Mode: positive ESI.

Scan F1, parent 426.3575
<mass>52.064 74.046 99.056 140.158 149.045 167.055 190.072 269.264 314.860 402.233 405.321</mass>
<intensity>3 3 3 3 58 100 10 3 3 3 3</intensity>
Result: Likely siloxane background ion. It comes off at 976 s.

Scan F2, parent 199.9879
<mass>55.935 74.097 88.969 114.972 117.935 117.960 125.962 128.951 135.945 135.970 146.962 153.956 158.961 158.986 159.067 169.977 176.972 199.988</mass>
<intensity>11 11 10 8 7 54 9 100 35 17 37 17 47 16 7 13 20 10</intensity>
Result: Likely inorganic or metal-containing ion. It comes off at 977 s.

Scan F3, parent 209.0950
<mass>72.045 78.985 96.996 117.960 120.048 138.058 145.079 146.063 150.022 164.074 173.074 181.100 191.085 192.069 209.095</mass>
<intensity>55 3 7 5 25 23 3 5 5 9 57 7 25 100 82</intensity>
<annotation>"C3H6NO+ (C4H11NO2S lost)" "" "CH5O3S+ (C6H12N2 lost)" "" "C4H10NOS+ (C3H7NO2 lost)" "C4H12NO2S+ (C3H5NO lost)" "" "C6H12NOS+ (CH5NO2 lost)" "C4H8NO3S+ (C3H9N lost)" "C6H14NO2S+ (CH3NO lost)" "C7H13N2OS+ (2 H2O lost)" "C6H17N2O2S+ (CO lost)" "C7H15N2O2S+ (H2O lost)" "C7H14NO3S+ (NH3 lost)" "C7H17N2O3S+ precursor"</annotation>
Result: Tentative composition C7H17N2O3S+. The call may need more than this one scan. It comes off at 972 s.

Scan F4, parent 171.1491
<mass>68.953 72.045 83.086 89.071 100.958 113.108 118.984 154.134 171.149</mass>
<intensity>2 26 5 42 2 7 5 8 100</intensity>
<annotation>"" "C3H6NO+ (C6H13N lost)" "C6H11+ (C3H8N2O lost)" "C3H9N2O+ (C6H10 lost)" "" "C6H13N2+ (C3H6O lost)" "" "" "C9H19N2O+ precursor"</annotation>
Result: Tentatively 3-Cyclohexyl-1,1-dimethylurea, CN(C)C(=O)NC1CCCCC1 (C9H18N2O, [M+H]+). It comes off at 973 s.
Ranked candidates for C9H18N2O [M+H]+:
- 3-Cyclohexyl-1,1-dimethylurea, CN(C)C(=O)NC1CCCCC1, p=0.66
- something else, p=0.34

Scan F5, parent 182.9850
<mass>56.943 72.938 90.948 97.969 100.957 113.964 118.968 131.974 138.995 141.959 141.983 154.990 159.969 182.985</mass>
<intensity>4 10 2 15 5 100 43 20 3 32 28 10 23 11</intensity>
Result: Likely iron adduct ion: FeC5H7N2O2+. It comes off at 972 s.

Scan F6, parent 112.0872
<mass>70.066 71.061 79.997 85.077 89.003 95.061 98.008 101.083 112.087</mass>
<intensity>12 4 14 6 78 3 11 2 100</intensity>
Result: C5H10N3+; most likely C5H9N3 as [M+H]+. No structure assigned. It comes off at 974 s.

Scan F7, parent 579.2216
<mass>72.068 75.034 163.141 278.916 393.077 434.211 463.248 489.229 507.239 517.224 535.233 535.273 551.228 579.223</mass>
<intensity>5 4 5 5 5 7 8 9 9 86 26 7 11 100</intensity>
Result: Precursor loses CO to 551.228, CO2 to 535.233. Tentative formulas, best first: C32H35O10+, score 0.65. If right, neutral C32H34O10, [M+H]+. Assuming C32H35O10+: main product ions: 551.228 C31H35O9+, 535.233 C31H35O8+, 517.224 C31H33O7+, 507.239 C30H35O7+, 489.229 C30H33O6+, 463.248 C29H35O5+. It comes off at 983 s.

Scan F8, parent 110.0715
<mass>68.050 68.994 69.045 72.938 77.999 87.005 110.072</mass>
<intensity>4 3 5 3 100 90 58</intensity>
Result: The ion is C5H8N3+. This scan alone may not settle the call. Much of the strong signal is not assigned to this ion. It comes off at 976 s.

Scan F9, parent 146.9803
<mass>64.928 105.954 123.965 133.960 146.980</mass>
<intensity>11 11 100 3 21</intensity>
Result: Likely magnesium adduct ion: MgC2H4N2O2Cl+. It comes off at 978 s.

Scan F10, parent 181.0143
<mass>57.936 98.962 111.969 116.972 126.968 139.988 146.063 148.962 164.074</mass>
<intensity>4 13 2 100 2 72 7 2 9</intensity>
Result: Likely inorganic or metal-containing ion. It comes off at 983 s.

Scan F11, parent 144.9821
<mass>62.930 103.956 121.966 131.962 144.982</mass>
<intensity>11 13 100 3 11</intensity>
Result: Likely inorganic or metal-containing ion. It comes off at 978 s.

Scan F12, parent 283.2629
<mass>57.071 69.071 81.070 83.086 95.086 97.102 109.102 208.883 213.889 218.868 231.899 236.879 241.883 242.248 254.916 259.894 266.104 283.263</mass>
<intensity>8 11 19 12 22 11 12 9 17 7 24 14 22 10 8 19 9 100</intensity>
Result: Tentative composition C18H35O2+. It comes off at 971 s.

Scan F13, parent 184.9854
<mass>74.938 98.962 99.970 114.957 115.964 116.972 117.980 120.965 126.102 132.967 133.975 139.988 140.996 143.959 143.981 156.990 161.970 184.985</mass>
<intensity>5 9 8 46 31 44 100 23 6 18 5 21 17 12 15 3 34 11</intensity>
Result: Likely inorganic or metal-containing ion. It comes off at 975 s.

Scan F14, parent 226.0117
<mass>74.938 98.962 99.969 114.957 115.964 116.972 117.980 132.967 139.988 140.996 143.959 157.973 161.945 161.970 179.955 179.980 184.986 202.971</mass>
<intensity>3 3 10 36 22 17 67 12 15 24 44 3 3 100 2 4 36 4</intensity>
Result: Likely inorganic or metal-containing ion. It comes off at 979 s.

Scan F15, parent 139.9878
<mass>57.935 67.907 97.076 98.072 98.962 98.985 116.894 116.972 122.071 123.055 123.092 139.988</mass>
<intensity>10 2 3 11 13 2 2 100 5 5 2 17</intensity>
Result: Likely inorganic or metal-containing ion. It comes off at 976 s.

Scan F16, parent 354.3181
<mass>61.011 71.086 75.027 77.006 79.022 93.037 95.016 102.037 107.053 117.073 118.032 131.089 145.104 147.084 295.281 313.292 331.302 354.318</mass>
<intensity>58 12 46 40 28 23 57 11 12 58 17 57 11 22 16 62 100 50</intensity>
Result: Low-mass fragments fit 71.086 C5H11+. It comes off at 980 s.

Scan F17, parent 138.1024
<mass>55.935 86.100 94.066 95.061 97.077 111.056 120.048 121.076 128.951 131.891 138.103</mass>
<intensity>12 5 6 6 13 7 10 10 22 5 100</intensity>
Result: The ion is C7H12N3+. It comes off at 982 s.

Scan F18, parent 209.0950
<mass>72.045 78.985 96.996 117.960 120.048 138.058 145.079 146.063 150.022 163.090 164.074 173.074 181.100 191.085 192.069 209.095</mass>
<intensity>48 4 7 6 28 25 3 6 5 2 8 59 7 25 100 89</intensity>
<annotation>"C3H6NO+ (C4H11NO2S lost)" "" "CH5O3S+ (C6H12N2 lost)" "" "C4H10NOS+ (C3H7NO2 lost)" "C4H12NO2S+ (C3H5NO lost)" "" "C6H12NOS+ (CH5NO2 lost)" "C4H8NO3S+ (C3H9N lost)" "" "C6H14NO2S+ (CH3NO lost)" "C7H13N2OS+ (2 H2O lost)" "C6H17N2O2S+ (CO lost)" "C7H15N2O2S+ (H2O lost)" "C7H14NO3S+ (NH3 lost)" "C7H17N2O3S+ precursor"</annotation>
Result: Tentative composition C7H17N2O3S+. The call may need more than this one scan. It comes off at 982 s.

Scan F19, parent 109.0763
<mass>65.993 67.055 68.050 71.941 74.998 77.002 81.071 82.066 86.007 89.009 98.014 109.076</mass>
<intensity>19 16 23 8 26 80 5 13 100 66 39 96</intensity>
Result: Tentative composition C6H9N2+. The call may need more than this one scan. Much of the strong signal is not assigned to this ion. It comes off at 982 s.

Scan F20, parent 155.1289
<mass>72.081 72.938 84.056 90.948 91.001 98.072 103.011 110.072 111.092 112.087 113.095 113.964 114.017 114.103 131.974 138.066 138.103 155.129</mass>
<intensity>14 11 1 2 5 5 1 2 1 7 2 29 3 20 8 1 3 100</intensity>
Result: The ion is C7H15N4+. It comes off at 980 s.

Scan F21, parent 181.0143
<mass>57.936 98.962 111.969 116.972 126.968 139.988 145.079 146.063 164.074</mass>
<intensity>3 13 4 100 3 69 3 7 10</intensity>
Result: Likely inorganic or metal-containing ion. It comes off at 973 s.

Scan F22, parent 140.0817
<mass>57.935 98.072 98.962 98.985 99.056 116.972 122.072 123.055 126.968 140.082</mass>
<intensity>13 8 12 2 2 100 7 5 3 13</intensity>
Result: C6H10N3O+; most likely C6H9N3O as [M+H]+. No structure assigned. Much of the strong signal is not assigned to this ion. It comes off at 973 s.

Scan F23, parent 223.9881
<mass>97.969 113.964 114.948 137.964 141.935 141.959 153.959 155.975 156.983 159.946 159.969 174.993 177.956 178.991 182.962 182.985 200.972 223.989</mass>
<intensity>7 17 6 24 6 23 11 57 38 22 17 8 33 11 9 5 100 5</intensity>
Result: Likely inorganic or metal-containing ion. It comes off at 980 s.

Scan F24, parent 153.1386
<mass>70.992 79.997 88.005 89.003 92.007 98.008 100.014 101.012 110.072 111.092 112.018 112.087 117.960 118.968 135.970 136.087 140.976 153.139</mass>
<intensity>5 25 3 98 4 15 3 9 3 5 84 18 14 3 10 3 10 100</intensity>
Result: The ion is C9H17N2+. This ion alone may not settle the call. Much of the strong signal is not assigned to this ion. It comes off at 979 s.

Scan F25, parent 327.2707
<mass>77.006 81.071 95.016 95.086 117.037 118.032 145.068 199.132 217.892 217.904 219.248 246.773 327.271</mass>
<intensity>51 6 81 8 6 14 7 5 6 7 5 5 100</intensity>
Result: Low-mass fragments fit 95.086 C7H11+, 81.071 C6H9+. It comes off at 975 s.

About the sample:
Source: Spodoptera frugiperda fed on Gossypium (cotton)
MS platform: Q Exactive
Preparation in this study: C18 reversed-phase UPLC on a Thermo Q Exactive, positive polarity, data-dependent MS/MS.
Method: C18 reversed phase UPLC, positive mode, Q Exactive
Material: larval faeces
Study: Massive Cotton pos gutcontent faeces
Accession: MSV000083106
